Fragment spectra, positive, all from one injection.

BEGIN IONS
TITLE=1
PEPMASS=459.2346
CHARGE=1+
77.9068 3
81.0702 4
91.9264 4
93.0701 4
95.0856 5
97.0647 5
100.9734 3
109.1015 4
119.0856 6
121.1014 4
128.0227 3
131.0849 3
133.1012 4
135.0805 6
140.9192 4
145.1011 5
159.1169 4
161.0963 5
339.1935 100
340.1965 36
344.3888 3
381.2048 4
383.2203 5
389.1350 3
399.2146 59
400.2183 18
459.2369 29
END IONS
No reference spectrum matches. Formula: undetermined. Small ions: 145.1011 C11H13+, 135.0805 C9H11O+, 119.0856 C9H11+, 97.0647 C6H9O+. Eluted at 499 s.

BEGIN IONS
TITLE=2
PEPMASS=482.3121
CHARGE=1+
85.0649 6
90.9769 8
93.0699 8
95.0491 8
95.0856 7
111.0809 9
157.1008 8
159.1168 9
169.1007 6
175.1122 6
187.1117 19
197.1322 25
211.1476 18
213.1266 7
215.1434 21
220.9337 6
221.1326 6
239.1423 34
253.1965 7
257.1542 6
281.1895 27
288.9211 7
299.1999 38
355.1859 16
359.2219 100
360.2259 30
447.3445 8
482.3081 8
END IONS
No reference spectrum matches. Formula: undetermined. Small ions: 169.1007 C13H13+, 159.1168 C12H15+, 157.1008 C12H13+, 111.0809 C7H11O+, 95.0856 C7H11+, 95.0491 C6H7O+, 93.0699 C7H9+, 85.0649 C5H9O+. Eluted at 499 s.

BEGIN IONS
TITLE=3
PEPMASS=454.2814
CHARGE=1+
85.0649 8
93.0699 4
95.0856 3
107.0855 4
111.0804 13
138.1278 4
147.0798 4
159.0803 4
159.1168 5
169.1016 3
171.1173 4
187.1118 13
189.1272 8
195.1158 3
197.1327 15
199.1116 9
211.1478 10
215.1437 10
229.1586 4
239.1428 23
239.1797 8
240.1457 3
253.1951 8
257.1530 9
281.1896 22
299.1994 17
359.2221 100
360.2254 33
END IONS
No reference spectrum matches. Formula: undetermined. Small ions: 111.0804 C7H11O+, 85.0649 C5H9O+. Eluted at 500 s.

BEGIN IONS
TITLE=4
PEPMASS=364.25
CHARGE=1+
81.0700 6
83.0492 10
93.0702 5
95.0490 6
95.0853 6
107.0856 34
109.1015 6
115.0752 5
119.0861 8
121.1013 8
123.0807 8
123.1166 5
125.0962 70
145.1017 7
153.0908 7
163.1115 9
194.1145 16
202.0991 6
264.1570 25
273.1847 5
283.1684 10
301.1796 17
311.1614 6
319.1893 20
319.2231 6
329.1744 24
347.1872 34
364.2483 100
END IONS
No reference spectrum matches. Formula: undetermined. Small ions: 145.1017 C11H13+, 125.0962 C8H13O+, 123.1166 C9H15+, 123.0807 C8H11O+, 121.1013 C9H13+, 119.0861 C9H11+, 115.0752 C6H11O2+, 109.1015 C8H13+, 107.0856 C8H11+, 95.0853 C7H11+, 95.0490 C6H7O+, 93.0702 C7H9+, 83.0492 C5H7O+, 81.0700 C6H9+. Eluted at 501 s.

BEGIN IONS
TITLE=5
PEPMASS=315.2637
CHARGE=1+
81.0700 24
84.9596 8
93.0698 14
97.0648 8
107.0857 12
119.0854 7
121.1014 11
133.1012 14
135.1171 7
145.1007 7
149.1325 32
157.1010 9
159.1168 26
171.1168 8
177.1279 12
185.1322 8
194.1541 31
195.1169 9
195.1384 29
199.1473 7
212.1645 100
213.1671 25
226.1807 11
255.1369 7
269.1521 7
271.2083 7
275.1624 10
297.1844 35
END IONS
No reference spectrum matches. Formula: undetermined. Small ions: 107.0857 C8H11+, 97.0648 C6H9O+, 93.0698 C7H9+, 81.0700 C6H9+. Eluted at 501 s.

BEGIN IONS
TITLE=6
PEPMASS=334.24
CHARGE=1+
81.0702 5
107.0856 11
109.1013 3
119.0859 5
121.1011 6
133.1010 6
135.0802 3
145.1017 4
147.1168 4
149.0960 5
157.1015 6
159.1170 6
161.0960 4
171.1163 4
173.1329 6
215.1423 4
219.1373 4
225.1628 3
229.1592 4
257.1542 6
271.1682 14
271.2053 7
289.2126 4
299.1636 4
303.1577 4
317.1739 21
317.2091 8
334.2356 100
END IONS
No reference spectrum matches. Formula: undetermined. Small ions: 173.1329 C13H17+, 157.1015 C12H13+, 145.1017 C11H13+, 133.1010 C10H13+, 121.1011 C9H13+, 119.0859 C9H11+, 109.1013 C8H13+, 107.0856 C8H11+, 81.0702 C6H9+. Eluted at 506 s.

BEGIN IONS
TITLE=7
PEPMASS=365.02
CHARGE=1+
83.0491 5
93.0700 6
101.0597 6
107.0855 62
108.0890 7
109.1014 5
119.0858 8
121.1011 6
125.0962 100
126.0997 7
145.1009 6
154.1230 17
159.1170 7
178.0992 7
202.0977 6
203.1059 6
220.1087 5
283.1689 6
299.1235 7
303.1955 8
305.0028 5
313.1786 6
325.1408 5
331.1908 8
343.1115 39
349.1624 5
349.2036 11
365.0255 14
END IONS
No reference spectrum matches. Formula: undetermined. Small ions: 159.1170 C12H15+, 154.1230 C9H16NO+, 145.1009 C11H13+, 125.0962 C8H13O+, 121.1011 C9H13+, 119.0858 C9H11+, 109.1014 C8H13+, 107.0855 C8H11+, 101.0597 C5H9O2+, 93.0700 C7H9+, 83.0491 C5H7O+. Eluted at 506 s.

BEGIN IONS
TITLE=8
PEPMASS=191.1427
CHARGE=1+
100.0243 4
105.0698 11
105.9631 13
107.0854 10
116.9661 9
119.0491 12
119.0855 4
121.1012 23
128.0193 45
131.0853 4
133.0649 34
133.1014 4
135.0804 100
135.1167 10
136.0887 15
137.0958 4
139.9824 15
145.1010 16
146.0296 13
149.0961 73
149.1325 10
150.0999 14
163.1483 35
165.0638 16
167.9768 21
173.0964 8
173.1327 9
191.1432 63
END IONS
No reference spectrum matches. Formula: undetermined. Small ions: 173.1327 C13H17+, 163.1483 C12H19+, 149.1325 C11H17+, 149.0961 C10H13O+, 145.1010 C11H13+, 135.1167 C10H15+, 135.0804 C9H11O+, 121.1012 C9H13+, 107.0854 C8H11+, 105.0698 C8H9+. Eluted at 507 s.

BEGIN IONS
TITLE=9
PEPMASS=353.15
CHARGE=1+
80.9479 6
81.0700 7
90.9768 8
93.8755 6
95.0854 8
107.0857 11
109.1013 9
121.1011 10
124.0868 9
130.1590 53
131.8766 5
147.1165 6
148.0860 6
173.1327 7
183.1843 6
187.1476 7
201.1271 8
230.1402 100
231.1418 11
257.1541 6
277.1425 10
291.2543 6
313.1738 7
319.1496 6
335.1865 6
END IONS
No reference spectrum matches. Formula: undetermined. Small ions: 173.1327 C13H17+, 147.1165 C11H15+, 130.1590 C8H20N+, 124.0868 C6H10N3+, 121.1011 C9H13+, 109.1013 C8H13+, 107.0857 C8H11+, 95.0854 C7H11+, 81.0700 C6H9+. Eluted at 508 s.

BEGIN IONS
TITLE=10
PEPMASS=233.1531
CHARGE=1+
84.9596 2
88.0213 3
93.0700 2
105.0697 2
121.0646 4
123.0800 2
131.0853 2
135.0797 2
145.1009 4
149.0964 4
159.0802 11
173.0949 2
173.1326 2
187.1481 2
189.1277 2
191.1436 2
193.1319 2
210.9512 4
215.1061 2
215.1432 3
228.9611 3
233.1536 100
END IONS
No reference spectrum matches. Formula: undetermined. Small ions: 173.1326 C13H17+, 149.0964 C10H13O+, 145.1009 C11H13+, 131.0853 C10H11+, 105.0697 C8H9+, 93.0700 C7H9+. Eluted at 508 s.

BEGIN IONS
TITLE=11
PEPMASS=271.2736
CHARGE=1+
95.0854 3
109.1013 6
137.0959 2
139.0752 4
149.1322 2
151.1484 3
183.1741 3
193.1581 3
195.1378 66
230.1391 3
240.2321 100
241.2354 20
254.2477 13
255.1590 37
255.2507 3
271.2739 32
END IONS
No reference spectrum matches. Formula: undetermined. Eluted at 509 s.

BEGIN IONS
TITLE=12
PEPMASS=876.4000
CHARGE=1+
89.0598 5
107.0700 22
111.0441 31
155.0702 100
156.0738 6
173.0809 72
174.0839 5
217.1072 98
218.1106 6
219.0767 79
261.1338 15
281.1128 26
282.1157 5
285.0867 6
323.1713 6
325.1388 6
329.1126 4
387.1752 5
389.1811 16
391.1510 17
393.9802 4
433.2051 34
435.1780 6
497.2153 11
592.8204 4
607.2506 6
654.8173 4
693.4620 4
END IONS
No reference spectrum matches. Formula: undetermined. Small ions: 155.0702 C8H11O3+, 111.0441 C6H7O2+, 107.0700 C4H11O3+, 89.0598 C4H9O2+. Eluted at 510 s.

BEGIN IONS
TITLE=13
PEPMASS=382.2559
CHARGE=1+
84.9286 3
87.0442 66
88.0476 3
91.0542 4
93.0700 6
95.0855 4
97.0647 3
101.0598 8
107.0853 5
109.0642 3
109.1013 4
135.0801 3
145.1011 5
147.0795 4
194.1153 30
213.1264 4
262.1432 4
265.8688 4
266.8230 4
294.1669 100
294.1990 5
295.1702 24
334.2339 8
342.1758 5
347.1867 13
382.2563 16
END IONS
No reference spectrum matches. Formula: undetermined. Small ions: 145.1011 C11H13+, 101.0598 C5H9O2+, 93.0700 C7H9+, 87.0442 C4H7O2+. Eluted at 510 s.

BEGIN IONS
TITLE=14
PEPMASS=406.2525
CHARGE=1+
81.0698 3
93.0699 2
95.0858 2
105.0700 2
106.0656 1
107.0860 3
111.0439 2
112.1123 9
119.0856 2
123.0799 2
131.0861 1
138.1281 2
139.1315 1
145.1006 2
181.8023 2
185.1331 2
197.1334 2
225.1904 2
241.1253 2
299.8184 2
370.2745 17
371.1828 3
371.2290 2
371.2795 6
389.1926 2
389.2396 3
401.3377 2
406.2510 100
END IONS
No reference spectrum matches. Formula: undetermined. Small ions: 145.1006 C11H13+, 138.1281 C9H16N+, 131.0861 C10H11+, 119.0856 C9H11+, 112.1123 C7H14N+, 111.0439 C6H7O2+, 107.0860 C8H11+, 106.0656 C7H8N+, 105.0700 C8H9+, 95.0858 C7H11+, 93.0699 C7H9+, 81.0698 C6H9+. Eluted at 510 s.

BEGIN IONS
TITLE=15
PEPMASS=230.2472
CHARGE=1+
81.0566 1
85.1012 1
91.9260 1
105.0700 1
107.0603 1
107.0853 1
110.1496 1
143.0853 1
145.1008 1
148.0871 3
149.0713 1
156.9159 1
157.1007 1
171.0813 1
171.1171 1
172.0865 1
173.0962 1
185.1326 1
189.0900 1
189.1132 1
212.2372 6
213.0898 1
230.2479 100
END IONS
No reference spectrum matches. Formula: undetermined. Small ions: 85.1012 C6H13+. Eluted at 513 s.

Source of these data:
Source given for the study: environmental samples
Mass spectrometer: Q Exactive
Preparation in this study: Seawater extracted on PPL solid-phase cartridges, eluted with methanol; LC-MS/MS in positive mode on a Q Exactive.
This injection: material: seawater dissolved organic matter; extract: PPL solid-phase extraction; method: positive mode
Title: Marine DOM Hawaii K-Bay Survey
Accession: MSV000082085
